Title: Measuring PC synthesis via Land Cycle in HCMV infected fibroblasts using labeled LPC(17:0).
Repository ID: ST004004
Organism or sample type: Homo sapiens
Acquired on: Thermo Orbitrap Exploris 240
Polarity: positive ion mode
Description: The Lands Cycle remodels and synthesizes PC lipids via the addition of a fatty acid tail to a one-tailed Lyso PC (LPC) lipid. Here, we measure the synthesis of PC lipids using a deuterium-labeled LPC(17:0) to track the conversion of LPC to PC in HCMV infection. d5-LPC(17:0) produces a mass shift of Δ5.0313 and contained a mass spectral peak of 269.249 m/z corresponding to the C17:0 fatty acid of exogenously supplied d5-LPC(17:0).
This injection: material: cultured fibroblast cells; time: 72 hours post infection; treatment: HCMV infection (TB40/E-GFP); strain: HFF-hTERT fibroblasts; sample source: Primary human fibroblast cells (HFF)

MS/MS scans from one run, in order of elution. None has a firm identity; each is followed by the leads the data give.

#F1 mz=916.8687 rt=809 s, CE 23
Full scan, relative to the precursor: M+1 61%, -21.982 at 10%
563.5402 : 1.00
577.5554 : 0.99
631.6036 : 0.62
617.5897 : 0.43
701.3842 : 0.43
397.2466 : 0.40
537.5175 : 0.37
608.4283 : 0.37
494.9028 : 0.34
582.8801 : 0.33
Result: Tentative composition C59H114NO5+.

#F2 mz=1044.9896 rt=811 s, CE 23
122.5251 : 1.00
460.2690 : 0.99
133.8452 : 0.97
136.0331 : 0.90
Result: Tentative composition C67H130NO6+. Much of the strong signal is not assigned to this ion.

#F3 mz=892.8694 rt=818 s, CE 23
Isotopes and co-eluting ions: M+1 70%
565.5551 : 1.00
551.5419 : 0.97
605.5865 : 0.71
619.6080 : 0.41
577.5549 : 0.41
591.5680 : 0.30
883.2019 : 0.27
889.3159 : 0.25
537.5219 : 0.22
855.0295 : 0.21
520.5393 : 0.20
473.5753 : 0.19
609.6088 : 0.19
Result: Fragments: 605.5865 C40H77O3+, 577.5549 C38H73O3+, 565.5551 C37H73O3+. Tentative composition C57H114NO5+.

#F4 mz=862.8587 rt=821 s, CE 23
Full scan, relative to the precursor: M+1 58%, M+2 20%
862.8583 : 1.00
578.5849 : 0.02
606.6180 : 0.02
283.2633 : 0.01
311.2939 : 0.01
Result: Tentative composition C56H112NO4+. Another ion of the same compound would help confirm this.

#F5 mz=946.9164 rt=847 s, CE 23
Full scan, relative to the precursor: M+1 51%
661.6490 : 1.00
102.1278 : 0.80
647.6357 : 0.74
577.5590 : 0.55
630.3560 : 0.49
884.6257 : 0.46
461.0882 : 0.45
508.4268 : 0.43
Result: Tentative composition C61H120NO5+.

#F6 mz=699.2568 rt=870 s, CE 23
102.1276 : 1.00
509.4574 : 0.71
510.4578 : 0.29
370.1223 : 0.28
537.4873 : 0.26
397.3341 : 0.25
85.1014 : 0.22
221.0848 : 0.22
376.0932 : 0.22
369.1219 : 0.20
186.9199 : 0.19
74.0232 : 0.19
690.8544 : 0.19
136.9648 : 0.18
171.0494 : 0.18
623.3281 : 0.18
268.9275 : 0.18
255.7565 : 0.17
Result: Not annotated. The spectrum may be mixed.

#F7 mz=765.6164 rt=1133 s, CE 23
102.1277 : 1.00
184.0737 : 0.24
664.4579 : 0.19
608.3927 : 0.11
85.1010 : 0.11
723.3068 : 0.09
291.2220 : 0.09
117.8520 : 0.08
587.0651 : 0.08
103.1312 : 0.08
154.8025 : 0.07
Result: No confident match or formula.

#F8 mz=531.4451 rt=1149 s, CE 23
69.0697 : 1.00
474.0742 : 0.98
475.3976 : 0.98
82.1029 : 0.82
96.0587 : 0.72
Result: Tentative composition C30H60NO6+. What was isolated is the M+1 isotope of that ion. The spectrum may be mixed.

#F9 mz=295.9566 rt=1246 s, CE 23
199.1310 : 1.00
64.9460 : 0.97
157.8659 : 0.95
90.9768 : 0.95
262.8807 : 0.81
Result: Reads as inorganic or metal-containing ion.

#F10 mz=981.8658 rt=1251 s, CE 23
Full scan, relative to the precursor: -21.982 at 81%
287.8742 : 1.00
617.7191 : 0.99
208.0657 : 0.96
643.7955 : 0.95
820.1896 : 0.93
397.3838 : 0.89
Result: Tentative composition C63H114NO6+. What was isolated is the M+1 isotope of that ion.

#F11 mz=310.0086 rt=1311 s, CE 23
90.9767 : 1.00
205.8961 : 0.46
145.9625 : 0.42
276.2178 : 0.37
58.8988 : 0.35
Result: Reads as inorganic or metal-containing ion.

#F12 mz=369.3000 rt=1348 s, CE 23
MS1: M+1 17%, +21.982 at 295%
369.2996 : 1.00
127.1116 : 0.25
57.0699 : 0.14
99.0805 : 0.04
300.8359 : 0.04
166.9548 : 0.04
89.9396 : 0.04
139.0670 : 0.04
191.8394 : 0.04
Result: Fragments: 127.1116 C8H15O+, 57.0699 C4H9+. Tentative composition C22H41O4+.
Possible structures for C22H40O4 [M+H]+ (probability): [2-(2-ethylhexanoyloxy)cyclohexyl] 2-ethylhexanoate, CCCCC(CC)C(=O)OC1CCCCC1OC(=O)C(CC)CCCC: 20%; [2-(2-methylheptanoyloxy)cyclohexyl] 2-methylheptanoate, CCCCCC(C)C(=O)OC1CCCCC1OC(=O)C(C)CCCCC: 11%; [(1R,2R)-2-octanoyloxycyclohexyl] octanoate, CCCCCCCC(=O)OC1CCCCC1OC(=O)CCCCCCC: 6%; none of these: 63%

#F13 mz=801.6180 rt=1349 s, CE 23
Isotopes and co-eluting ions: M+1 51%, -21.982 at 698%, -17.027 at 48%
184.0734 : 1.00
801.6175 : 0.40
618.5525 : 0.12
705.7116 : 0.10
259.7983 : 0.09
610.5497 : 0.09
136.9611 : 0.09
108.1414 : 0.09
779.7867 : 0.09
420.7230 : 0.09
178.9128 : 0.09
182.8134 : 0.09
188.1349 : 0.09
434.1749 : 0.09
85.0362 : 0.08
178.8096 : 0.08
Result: Tentative composition C45H87NO8P+.

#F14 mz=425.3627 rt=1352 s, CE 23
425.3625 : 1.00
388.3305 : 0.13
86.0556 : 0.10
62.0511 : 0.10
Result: Tentative composition C26H49O4+. May be an in-source fragment. The spectrum may be mixed.

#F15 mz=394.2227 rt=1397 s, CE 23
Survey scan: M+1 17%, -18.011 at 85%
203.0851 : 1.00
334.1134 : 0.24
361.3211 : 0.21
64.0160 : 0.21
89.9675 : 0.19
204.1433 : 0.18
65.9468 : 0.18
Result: Formula candidates: C21H32NO6+ (27% of fragment height).

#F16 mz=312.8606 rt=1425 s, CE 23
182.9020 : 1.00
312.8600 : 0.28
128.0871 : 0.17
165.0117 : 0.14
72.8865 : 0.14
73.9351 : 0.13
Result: Reads as inorganic or metal-containing ion.

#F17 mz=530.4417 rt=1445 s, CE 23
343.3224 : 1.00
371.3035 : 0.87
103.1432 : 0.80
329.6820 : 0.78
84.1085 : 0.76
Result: Tentative composition C30H60NO6+. Much of the strong signal is not assigned to this ion.

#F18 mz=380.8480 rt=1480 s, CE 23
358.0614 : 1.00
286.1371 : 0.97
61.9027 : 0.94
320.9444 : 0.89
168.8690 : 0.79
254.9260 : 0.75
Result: Reads as inorganic or metal-containing ion. The spectrum may be mixed.

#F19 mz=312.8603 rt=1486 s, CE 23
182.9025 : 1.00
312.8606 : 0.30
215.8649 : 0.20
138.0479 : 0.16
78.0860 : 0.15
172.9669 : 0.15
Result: Reads as inorganic or metal-containing ion. The spectrum may be mixed.

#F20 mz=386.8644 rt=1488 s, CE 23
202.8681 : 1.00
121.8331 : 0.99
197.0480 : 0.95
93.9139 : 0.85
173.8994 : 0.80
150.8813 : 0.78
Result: Reads as inorganic or metal-containing ion.

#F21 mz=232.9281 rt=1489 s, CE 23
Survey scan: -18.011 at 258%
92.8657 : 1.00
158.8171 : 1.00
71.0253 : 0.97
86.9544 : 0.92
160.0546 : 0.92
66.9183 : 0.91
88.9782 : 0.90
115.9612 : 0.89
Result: Reads as inorganic or metal-containing ion.

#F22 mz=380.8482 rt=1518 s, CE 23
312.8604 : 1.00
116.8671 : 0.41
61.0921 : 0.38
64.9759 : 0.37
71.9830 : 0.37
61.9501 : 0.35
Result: Reads as inorganic or metal-containing ion. The spectrum may be mixed.

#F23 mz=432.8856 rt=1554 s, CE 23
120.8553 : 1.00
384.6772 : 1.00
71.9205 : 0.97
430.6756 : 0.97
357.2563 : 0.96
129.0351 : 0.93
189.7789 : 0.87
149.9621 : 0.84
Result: Reads as inorganic or metal-containing ion.

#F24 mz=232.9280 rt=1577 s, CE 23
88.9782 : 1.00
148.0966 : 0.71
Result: Tentative composition C5H3ClNaO5S+. Another ion of the same compound would help confirm this. The spectrum may be mixed.

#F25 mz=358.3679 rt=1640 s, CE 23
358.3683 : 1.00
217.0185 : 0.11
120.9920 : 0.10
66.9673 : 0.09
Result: Tentative composition C22H48NO2+. The spectrum may be mixed.
